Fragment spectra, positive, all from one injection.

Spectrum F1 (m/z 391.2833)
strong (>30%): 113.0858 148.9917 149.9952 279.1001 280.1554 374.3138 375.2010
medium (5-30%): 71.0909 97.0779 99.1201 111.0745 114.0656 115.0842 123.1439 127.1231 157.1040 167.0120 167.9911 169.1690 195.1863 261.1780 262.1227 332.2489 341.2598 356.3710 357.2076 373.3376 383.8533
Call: Ion formula probably C24H39O4+. This scan alone may not settle the call. Much of the strong signal is not assigned to this ion. Retention time: 986 s.

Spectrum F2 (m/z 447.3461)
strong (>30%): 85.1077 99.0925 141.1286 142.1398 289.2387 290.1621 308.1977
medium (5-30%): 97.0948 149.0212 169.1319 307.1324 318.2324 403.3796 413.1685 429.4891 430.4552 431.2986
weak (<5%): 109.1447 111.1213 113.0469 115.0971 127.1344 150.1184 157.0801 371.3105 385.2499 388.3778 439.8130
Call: Ion formula probably C28H47O4+. Much of the strong signal is not assigned to this ion. Retention time: 1018 s.

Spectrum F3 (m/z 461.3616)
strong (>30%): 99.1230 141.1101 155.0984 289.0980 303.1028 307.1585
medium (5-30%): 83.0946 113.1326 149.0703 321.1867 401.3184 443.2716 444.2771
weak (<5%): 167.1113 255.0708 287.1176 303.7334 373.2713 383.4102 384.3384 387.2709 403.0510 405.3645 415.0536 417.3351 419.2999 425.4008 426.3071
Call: Ion formula probably C29H49O4+. This scan alone may not settle the call. Much of the strong signal is not assigned to this ion. Retention time: 1003 s.

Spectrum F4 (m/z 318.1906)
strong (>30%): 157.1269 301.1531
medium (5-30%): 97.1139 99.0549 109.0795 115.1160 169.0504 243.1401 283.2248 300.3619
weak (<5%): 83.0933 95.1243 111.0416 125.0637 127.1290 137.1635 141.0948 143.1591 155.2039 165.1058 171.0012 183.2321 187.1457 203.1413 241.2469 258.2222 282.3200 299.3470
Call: Ion formula C15H28NO6+; adduct and structure open. This scan alone may not settle the call. Retention time: 1014 s.

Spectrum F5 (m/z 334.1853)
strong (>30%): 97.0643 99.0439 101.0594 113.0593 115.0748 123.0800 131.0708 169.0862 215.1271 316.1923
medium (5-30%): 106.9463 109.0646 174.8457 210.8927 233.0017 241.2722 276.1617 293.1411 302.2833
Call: Ion formula probably C15H28NO7+. The call may need more than this one scan. Retention time: 1007 s.
Annotated peaks: 97.0643 C6H9O+; 99.0439 C5H7O2+; 101.0594 C5H9O2+; 109.0646 C7H9O+; 113.0593 C6H9O2+; 115.0748 C6H11O2+; 123.0800 C8H11O+; 131.0708 C6H11O3+; 169.0862 C9H13O3+; 215.1271 C11H19O4+

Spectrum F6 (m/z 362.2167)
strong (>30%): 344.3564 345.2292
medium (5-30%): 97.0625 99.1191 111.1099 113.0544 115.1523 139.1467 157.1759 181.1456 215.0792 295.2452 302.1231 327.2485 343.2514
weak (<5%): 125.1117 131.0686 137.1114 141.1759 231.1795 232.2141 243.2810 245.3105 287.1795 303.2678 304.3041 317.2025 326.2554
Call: Ion formula C17H32NO7+; adduct and structure open. This scan alone may not settle the call. Much of the strong signal is not assigned to this ion. Retention time: 1007 s.

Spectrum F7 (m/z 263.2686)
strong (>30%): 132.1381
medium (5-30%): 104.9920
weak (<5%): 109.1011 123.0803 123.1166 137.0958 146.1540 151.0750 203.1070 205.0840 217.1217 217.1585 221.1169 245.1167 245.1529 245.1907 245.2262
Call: Ion formula probably C14H35N2O2+. Retention time: 995 s.
Annotated peaks: 132.1381 C7H18NO+

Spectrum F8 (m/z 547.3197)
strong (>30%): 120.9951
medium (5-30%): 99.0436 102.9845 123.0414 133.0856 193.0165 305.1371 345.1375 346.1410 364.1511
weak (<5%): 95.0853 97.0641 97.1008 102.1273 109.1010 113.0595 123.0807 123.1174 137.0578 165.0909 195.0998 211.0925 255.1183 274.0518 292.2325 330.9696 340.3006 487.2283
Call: Fragments with one fitting formula: 133.0856 C6H13O3+, 99.0436 C5H7O2+. Formula: undetermined. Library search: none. Retention time: 1014 s.

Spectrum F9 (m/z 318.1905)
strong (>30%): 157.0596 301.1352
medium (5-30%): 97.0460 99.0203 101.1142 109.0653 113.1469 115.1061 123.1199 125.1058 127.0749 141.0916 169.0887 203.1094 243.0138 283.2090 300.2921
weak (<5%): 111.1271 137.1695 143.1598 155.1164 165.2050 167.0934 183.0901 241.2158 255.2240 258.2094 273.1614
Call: Ion formula C15H28NO6+; adduct and structure open. This scan alone may not settle the call. Much of the strong signal is not assigned to this ion. Retention time: 996 s.

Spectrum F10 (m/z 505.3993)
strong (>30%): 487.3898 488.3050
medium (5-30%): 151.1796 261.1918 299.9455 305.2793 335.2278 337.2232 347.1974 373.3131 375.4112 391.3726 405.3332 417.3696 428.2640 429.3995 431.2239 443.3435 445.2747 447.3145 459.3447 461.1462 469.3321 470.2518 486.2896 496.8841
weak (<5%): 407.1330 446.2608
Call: Ion formula probably C30H53N2O4+. Retention time: 1009 s.

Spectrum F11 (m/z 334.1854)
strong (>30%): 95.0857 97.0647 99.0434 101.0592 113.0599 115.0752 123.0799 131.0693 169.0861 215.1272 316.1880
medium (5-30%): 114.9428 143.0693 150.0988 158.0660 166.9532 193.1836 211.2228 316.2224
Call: Ion formula probably C15H28NO7+. The call may need more than this one scan. Retention time: 993 s.
Annotated peaks: 95.0857 C7H11+; 97.0647 C6H9O+; 99.0434 C5H7O2+; 101.0592 C5H9O2+; 113.0599 C6H9O2+; 115.0752 C6H11O2+; 123.0799 C8H11O+; 131.0693 C6H11O3+; 143.0693 C7H11O3+; 169.0861 C9H13O3+; 215.1272 C11H19O4+

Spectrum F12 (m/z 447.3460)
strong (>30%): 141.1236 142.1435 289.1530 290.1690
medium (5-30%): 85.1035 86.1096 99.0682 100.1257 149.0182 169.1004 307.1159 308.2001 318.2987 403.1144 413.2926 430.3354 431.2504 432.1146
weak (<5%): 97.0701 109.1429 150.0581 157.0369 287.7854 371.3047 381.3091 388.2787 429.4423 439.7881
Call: Ion formula probably C28H47O4+. Much of the strong signal is not assigned to this ion. Retention time: 991 s.

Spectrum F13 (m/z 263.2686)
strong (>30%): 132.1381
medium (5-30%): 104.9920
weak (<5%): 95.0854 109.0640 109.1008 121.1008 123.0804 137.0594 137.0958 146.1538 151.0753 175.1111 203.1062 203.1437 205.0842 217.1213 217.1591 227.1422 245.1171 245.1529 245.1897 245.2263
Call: Ion formula probably C14H35N2O2+. Retention time: 1008 s.
Annotated peaks: 132.1381 C7H18NO+

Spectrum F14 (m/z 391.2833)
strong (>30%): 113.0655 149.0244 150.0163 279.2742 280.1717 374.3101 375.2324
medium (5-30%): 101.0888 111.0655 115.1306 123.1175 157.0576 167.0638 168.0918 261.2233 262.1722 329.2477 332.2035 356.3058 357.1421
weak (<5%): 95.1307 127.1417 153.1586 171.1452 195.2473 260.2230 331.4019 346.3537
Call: C24H39O4+; most likely C24H38O4 as [M+H]+. No structure assigned. Much of the strong signal is not assigned to this ion. Retention time: 1013 s.

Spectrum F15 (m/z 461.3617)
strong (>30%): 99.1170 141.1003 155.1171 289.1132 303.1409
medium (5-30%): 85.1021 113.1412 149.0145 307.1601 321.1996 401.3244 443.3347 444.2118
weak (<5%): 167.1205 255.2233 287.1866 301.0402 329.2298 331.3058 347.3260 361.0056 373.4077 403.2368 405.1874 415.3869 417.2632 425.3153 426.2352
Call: Ion formula probably C29H49O4+. This scan alone may not settle the call. Much of the strong signal is not assigned to this ion. Retention time: 1017 s.

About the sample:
Instrument: LTQ Velos ETD
Method: LC-MS/MS lipidomics positive mode
Run type: blank
Study: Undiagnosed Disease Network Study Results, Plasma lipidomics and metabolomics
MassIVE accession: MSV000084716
